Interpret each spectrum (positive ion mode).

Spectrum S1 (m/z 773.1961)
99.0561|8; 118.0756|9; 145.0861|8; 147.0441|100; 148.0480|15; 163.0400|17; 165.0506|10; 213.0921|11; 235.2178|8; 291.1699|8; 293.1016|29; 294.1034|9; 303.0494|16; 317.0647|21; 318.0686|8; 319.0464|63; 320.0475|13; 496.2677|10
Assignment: Best ion formula, uncertain: C36H37O19+. Estimated probability 0.82. RT 332 s.
Assigned peaks: 319.0464 C15H11O8+ | 317.0647 C16H13O7+ | 303.0494 C15H11O7+ | 293.1016 C15H17O6+ | 213.0921 C14H13O2+ | 163.0400 C9H7O3+ | 147.0441 C9H7O2+ | 145.0861 C7H13O3+

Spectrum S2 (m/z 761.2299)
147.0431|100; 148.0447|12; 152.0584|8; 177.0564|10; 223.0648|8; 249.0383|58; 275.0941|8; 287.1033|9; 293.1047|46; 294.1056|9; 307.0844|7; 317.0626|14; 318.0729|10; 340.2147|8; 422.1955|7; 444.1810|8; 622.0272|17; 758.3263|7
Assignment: No formula scored well. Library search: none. RT 303 s.

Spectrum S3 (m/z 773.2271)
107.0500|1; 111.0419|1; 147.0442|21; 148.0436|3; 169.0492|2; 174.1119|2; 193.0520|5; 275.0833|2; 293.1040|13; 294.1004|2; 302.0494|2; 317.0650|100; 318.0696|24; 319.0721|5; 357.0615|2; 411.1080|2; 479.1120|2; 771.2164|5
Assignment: Best ion formula, uncertain: C37H41O18+. Estimated probability 0.62. RT 307 s.
Assigned peaks: 317.0650 C16H13O7+ | 293.1040 C15H17O6+ | 147.0442 C9H7O2+

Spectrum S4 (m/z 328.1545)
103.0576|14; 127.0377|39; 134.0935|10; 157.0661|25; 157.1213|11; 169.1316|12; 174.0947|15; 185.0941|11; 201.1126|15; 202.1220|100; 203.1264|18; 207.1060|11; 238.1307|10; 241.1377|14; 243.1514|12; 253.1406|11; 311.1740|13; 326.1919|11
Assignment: Ion C19H22NO4+, likely [M+H]+ of C19H21NO4; structure open. RT 295 s.

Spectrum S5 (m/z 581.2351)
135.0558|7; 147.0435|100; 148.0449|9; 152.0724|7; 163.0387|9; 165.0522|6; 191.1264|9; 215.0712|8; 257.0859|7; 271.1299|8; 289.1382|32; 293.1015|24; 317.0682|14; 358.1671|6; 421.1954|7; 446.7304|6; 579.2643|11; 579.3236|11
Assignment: No formula scored well. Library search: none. RT 290 s.

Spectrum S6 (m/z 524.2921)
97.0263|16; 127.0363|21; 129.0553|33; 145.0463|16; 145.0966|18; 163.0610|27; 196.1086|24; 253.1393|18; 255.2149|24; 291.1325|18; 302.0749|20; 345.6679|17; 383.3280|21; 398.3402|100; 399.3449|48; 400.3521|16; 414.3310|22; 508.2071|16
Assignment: Fragments with one fitting formula: 145.0966 C6H13N2O2+, 129.0553 C6H9O3+. No formula scored well. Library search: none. RT 336 s.

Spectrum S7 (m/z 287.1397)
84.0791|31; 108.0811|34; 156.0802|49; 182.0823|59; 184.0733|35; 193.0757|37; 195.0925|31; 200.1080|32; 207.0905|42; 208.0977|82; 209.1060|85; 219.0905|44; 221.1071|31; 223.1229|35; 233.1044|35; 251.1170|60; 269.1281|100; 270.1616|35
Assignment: Precursor loses H2O to 269.1281, 2 H2O to 251.1170, CH2O2 + H2O to 223.1229. Candidate ion formulas, none certain: C16H19N2O3+ (score 0.65, explains 79%). If right, neutral C16H18N2O3, [M+H]+. Assuming C16H19N2O3+: main product ions: 269.1281 C16H17N2O2+, 251.1170 C16H15N2O+, 223.1229 C15H15N2+, 221.1071 C15H13N2+, 219.0905 C15H11N2+, 209.1060 C14H13N2+, 208.0977 C11H14NO3+, 207.0905 C14H11N2+, 200.1080 C13H14NO+, 195.0925 C13H11N2+, 193.0757 C13H9N2+, 182.0823 C9H12NO3+, 156.0802 C11H10N+, 108.0811 C7H10N+. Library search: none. RT 261 s.

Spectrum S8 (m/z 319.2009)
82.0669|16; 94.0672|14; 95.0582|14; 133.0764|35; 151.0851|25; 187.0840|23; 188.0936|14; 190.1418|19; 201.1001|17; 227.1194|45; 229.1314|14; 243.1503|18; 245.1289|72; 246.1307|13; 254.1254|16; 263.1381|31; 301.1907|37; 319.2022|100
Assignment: Best ion formula, uncertain: C18H27N2O3+. RT 275 s.

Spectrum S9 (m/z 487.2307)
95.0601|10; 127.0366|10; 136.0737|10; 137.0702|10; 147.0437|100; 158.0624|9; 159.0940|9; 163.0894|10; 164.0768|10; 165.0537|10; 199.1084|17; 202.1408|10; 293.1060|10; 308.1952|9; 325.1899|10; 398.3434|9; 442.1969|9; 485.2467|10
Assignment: Fragments with one fitting formula: 95.0601 C5H7N2+. No formula scored well. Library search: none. RT 316 s.

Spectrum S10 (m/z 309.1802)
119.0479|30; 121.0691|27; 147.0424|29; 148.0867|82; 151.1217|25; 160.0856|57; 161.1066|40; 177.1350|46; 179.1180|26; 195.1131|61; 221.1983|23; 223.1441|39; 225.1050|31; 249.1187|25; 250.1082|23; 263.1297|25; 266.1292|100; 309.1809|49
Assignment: Precursor loses C3H9N to 250.1082. No formula scored well. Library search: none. RT 281 s.

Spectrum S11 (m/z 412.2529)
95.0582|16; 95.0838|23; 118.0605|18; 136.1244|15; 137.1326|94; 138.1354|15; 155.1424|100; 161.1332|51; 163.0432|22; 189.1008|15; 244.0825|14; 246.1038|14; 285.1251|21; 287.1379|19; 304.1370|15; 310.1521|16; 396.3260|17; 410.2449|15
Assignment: Fragments with one fitting formula: 161.1332 C12H17+, 137.1326 C10H17+. No formula scored well. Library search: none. RT 310 s.

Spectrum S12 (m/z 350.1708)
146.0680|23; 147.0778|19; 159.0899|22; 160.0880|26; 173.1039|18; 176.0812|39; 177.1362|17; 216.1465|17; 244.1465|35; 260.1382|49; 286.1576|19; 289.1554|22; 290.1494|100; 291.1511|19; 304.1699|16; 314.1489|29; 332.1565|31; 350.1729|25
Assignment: Precursor loses 2 H2O to 314.1489, C2H4O2 to 290.1494. Candidate ion formulas, none certain: C17H24N3O5+ (score 0.56, explains 78%). If right, neutral C17H23N3O5, [M+H]+. Assuming C17H24N3O5+: main product ions: 314.1489 C17H20N3O3+, 290.1494 C15H20N3O3+, 289.1554 C16H21N2O3+, 260.1382 C14H18N3O2+, 176.0812 C9H10N3O+. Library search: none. RT 267 s.

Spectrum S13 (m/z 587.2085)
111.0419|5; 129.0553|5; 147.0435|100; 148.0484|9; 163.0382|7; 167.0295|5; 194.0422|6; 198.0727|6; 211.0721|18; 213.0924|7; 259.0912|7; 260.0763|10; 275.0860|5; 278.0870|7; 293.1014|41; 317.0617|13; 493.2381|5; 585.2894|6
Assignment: Candidate ion formulas, none certain: C25H35N2O14+ (score 0.25, explains 89%). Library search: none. RT 269 s.

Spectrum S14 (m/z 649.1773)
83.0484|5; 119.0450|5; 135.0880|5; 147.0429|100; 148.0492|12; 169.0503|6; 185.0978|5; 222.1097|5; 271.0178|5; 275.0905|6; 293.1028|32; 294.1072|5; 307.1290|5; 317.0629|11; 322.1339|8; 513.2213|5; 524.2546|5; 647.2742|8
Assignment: Best ion formula, uncertain: C30H33O16+. Estimated probability 0.60. RT 296 s.
Assigned peaks: 317.0629 C16H13O7+ | 293.1028 C15H17O6+ | 275.0905 C15H15O5+ | 169.0503 C8H9O4+ | 147.0429 C9H7O2+ | 83.0484 C5H7O+

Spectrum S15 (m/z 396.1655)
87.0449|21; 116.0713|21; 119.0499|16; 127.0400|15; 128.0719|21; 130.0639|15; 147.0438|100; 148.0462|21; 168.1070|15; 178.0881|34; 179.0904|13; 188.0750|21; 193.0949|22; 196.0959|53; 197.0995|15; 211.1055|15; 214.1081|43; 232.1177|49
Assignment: Best ion formula, uncertain: C19H26NO8+. Estimated probability 0.84. RT 283 s.
Assigned peaks: 232.1177 C10H18NO5+ loss of C9H8O3 | 214.1081 C10H16NO4+ loss of C9H10O4 | 196.0959 C10H14NO3+ | 147.0438 C9H7O2+ | 130.0639 C9H8N+ | 127.0400 C6H7O3+ | 119.0499 C8H7O+ | 116.0713 C5H10NO2+ | 87.0449 C4H7O2+

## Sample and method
Source: Solanum tuberosum
Instrument: maXis Impact
Material: potato tuber
Strain: Purple Majesty
Method: C18 reversed-phase, positive polarity, maXis Impact
Flesh color: Purple
Treatment: Chips
Title: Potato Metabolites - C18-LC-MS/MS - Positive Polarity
Keywords: Potato metabolites
